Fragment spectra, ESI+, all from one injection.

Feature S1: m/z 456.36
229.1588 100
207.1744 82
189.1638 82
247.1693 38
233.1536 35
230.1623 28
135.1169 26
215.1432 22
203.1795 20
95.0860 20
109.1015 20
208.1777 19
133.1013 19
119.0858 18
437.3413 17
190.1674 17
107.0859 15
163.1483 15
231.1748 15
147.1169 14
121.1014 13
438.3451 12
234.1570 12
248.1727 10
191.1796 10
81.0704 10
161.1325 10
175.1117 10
Small ions: 163.1483 C12H19+, 161.1325 C12H17+, 147.1169 C11H15+, 135.1169 C10H15+, 133.1013 C10H13+, 121.1014 C9H13+, 119.0858 C9H11+, 109.1015 C8H13+, 107.0859 C8H11+, 95.0860 C7H11+, 81.0704 C6H9+. Formula: undetermined. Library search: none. Observed at 6.9 min.

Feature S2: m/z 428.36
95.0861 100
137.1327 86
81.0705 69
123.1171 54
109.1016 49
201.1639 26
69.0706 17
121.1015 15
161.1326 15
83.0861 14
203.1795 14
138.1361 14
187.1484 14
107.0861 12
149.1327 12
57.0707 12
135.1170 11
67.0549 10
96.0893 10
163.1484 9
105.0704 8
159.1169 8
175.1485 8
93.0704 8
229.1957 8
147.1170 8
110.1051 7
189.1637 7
Ion formula C29H47O2+; adduct and structure open. The selected precursor is its M+1 isotope peak. Observed at 7.0 min.

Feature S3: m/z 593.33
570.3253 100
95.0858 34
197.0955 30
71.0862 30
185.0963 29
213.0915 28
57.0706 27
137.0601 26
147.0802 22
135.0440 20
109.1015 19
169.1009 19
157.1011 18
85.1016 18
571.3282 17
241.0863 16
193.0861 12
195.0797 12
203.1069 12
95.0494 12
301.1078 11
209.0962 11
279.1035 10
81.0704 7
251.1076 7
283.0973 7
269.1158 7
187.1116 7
Small ions: 169.1009 C13H13+, 157.1011 C12H13+, 137.0601 C8H9O2+, 109.1015 C8H13+, 95.0858 C7H11+, 95.0494 C6H7O+, 85.1016 C6H13+, 81.0704 C6H9+, 71.0862 C5H11+. Formula: undetermined. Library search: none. Observed at 6.9 min.

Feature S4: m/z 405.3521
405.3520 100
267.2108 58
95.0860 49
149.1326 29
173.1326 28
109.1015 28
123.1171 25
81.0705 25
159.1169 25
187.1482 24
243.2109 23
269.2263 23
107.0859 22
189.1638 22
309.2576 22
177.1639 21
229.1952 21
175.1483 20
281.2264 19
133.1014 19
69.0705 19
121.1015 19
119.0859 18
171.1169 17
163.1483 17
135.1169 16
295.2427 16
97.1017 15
Small ions: 173.1326 C13H17+, 171.1169 C13H15+, 163.1483 C12H19+, 159.1169 C12H15+, 149.1326 C11H17+, 135.1169 C10H15+, 133.1014 C10H13+, 123.1171 C9H15+, 121.1015 C9H13+, 119.0859 C9H11+, 109.1015 C8H13+, 107.0859 C8H11+, 97.1017 C7H13+, 95.0860 C7H11+, 81.0705 C6H9+, 69.0705 C5H9+. Formula: undetermined. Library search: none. Observed at 7.1 min.

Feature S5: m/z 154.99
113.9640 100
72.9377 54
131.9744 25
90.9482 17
Reads as inorganic or metal-containing ion. Observed at 6.9 min.

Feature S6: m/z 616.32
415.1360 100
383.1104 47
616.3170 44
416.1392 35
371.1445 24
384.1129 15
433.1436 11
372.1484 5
Ion formula probably C32H48NaO10+. The selected precursor is its M+1 isotope peak. Observed at 6.8 min.

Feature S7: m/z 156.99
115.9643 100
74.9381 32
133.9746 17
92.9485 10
Reads as inorganic or metal-containing ion. Observed at 6.9 min.

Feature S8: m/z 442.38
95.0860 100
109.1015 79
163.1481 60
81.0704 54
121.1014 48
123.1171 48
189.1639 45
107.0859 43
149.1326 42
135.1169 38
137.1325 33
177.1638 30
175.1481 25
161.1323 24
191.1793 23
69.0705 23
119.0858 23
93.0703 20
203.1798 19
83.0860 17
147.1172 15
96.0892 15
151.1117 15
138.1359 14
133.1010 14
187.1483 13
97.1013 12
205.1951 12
Small ions: 163.1481 C12H19+, 161.1323 C12H17+, 151.1117 C10H15O+, 149.1326 C11H17+, 147.1172 C11H15+, 137.1325 C10H17+, 135.1169 C10H15+, 133.1010 C10H13+, 123.1171 C9H15+, 121.1014 C9H13+, 119.0858 C9H11+, 109.1015 C8H13+, 107.0859 C8H11+, 97.1013 C7H13+, 95.0860 C7H11+, 93.0703 C7H9+, 83.0860 C6H11+, 81.0704 C6H9+, 69.0705 C5H9+. Formula: undetermined. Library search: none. Observed at 6.9 min.

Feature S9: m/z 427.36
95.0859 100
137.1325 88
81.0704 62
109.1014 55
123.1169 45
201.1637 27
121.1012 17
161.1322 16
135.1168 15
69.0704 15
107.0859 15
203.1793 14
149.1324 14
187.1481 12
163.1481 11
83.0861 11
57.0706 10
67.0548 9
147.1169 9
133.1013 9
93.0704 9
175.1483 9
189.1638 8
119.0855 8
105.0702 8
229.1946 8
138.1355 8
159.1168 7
Small ions: 163.1481 C12H19+, 161.1322 C12H17+, 159.1168 C12H15+, 149.1324 C11H17+, 147.1169 C11H15+, 137.1325 C10H17+, 135.1168 C10H15+, 133.1013 C10H13+, 123.1169 C9H15+, 121.1012 C9H13+, 119.0855 C9H11+, 109.1014 C8H13+, 107.0859 C8H11+, 105.0702 C8H9+, 95.0859 C7H11+, 93.0704 C7H9+, 83.0861 C6H11+, 81.0704 C6H9+, 69.0704 C5H9+, 67.0548 C5H7+. Formula: undetermined. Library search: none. Observed at 7.0 min.

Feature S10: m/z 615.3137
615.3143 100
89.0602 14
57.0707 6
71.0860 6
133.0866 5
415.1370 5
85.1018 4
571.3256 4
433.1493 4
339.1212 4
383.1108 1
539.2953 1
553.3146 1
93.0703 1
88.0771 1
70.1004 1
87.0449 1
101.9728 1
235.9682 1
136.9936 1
Small ions: 133.0866 C6H13O3+, 93.0703 C7H9+, 89.0602 C4H9O2+, 85.1018 C6H13+, 71.0860 C5H11+. Possible markers: 133.0866 (polyethylene glycol unit), 89.0602 (polyethylene glycol unit). Formula: undetermined. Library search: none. Observed at 6.9 min.

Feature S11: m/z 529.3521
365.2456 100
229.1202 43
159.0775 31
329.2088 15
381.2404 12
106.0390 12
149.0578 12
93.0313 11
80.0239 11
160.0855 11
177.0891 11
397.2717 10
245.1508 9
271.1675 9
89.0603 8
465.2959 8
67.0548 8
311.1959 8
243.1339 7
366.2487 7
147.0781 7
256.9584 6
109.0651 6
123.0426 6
Small ions: 109.0651 C7H9O+, 89.0603 C4H9O2+, 80.0239 C3H2N3+, 67.0548 C5H7+. Formula: undetermined. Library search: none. Observed at 6.9 min.

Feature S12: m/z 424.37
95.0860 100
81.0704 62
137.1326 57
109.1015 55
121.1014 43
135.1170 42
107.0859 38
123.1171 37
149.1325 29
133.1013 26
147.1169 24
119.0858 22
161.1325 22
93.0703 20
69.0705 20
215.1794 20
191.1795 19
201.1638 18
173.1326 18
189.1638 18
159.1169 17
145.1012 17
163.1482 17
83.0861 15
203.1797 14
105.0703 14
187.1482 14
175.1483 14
Small ions: 173.1326 C13H17+, 163.1482 C12H19+, 161.1325 C12H17+, 159.1169 C12H15+, 149.1325 C11H17+, 147.1169 C11H15+, 145.1012 C11H13+, 137.1326 C10H17+, 135.1170 C10H15+, 133.1013 C10H13+, 123.1171 C9H15+, 121.1014 C9H13+, 119.0858 C9H11+, 109.1015 C8H13+, 107.0859 C8H11+, 105.0703 C8H9+, 95.0860 C7H11+, 93.0703 C7H9+, 83.0861 C6H11+, 81.0704 C6H9+, 69.0705 C5H9+. Formula: undetermined. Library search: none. Observed at 6.9 min.

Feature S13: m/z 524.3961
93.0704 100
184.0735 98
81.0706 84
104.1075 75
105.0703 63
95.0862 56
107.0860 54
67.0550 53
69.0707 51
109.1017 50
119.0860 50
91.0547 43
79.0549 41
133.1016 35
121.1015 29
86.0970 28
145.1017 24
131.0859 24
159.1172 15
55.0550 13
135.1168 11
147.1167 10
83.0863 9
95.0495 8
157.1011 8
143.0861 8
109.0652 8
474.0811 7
Small ions: 159.1172 C12H15+, 157.1011 C12H13+, 147.1167 C11H15+, 145.1017 C11H13+, 143.0861 C11H11+, 135.1168 C10H15+, 133.1016 C10H13+, 131.0859 C10H11+, 121.1015 C9H13+, 119.0860 C9H11+, 109.1017 C8H13+, 109.0652 C7H9O+, 107.0860 C8H11+, 105.0703 C8H9+, 104.1075 C5H14NO+, 95.0862 C7H11+, 95.0495 C6H7O+, 93.0704 C7H9+, 91.0547 C7H7+, 86.0970 C5H12N+, 79.0549 C6H7+. Possible markers: 104.1075 (choline), 91.0547 (benzyl or tropylium). Formula: undetermined. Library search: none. Observed at 6.8 min.

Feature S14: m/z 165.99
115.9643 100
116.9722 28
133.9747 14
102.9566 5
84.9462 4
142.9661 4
Reads as inorganic or metal-containing ion. Observed at 7.0 min.

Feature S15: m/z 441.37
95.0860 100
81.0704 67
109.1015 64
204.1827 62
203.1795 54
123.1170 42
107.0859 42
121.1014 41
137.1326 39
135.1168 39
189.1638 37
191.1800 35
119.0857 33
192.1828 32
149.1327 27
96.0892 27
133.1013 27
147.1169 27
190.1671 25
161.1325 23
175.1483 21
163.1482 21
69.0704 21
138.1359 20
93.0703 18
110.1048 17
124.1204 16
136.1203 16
Small ions: 163.1482 C12H19+, 161.1325 C12H17+, 149.1327 C11H17+, 147.1169 C11H15+, 137.1326 C10H17+, 135.1168 C10H15+, 133.1013 C10H13+, 123.1170 C9H15+, 121.1014 C9H13+, 119.0857 C9H11+, 109.1015 C8H13+, 107.0859 C8H11+, 95.0860 C7H11+, 93.0703 C7H9+, 81.0704 C6H9+, 69.0704 C5H9+. Formula: undetermined. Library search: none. Observed at 7.0 min.

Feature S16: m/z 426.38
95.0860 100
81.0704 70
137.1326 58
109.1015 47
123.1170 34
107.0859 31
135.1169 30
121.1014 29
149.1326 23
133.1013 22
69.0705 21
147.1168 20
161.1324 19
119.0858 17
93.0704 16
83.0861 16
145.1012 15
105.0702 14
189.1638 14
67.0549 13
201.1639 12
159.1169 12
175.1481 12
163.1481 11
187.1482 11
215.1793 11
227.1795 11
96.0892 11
Small ions: 163.1481 C12H19+, 161.1324 C12H17+, 159.1169 C12H15+, 149.1326 C11H17+, 147.1168 C11H15+, 145.1012 C11H13+, 137.1326 C10H17+, 135.1169 C10H15+, 133.1013 C10H13+, 123.1170 C9H15+, 121.1014 C9H13+, 119.0858 C9H11+, 109.1015 C8H13+, 107.0859 C8H11+, 105.0702 C8H9+, 95.0860 C7H11+, 93.0704 C7H9+, 83.0861 C6H11+, 81.0704 C6H9+, 69.0705 C5H9+, 67.0549 C5H7+. Formula: undetermined. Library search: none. Observed at 6.9 min.

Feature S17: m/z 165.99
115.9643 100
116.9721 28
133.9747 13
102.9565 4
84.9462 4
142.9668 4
Reads as inorganic or metal-containing ion. Observed at 6.9 min.

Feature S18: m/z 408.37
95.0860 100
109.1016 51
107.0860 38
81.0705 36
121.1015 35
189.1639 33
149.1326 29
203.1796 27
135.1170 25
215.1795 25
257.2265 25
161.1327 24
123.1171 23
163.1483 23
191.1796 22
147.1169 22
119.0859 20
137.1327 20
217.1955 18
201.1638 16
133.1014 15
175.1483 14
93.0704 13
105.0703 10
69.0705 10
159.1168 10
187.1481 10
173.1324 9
Ion formula C30H47+; adduct and structure open. The selected precursor is its M+1 isotope peak. Observed at 7.0 min.

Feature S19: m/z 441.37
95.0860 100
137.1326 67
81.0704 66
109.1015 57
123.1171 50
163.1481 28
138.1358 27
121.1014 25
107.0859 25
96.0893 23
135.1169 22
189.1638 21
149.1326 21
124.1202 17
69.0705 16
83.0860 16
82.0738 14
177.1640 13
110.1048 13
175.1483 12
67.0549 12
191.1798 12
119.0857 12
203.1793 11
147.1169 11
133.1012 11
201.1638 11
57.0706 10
Small ions: 163.1481 C12H19+, 149.1326 C11H17+, 147.1169 C11H15+, 137.1326 C10H17+, 135.1169 C10H15+, 133.1012 C10H13+, 123.1171 C9H15+, 121.1014 C9H13+, 119.0857 C9H11+, 109.1015 C8H13+, 107.0859 C8H11+, 95.0860 C7H11+, 83.0860 C6H11+, 81.0704 C6H9+, 69.0705 C5H9+, 67.0549 C5H7+. Formula: undetermined. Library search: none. Observed at 6.9 min.

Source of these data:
Source: Euphorbiaceae
MS platform: Q-Exactive Plus
Preparation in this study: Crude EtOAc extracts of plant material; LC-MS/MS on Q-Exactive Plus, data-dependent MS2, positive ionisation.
Sample metadata: method: Q-Exactive Plus, ddMS2, positive mode; extract: ethyl acetate; material: plant crude extract; setting: New Caledonia
Dataset: New Caledonian Euphorbiaceae part2
MassIVE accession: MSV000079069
